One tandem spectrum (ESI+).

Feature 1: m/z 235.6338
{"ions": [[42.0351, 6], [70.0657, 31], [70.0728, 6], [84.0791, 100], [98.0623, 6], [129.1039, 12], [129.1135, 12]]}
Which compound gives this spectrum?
No annotation. The spectrum may be mixed. Retention 476 s.

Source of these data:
Species: Homo sapiens
MS platform: ABI Sciex 6600 TripleTOF
Material: Cultured cells
Strain: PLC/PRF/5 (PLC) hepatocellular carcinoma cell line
Genotype: circLARP2 knockout
Run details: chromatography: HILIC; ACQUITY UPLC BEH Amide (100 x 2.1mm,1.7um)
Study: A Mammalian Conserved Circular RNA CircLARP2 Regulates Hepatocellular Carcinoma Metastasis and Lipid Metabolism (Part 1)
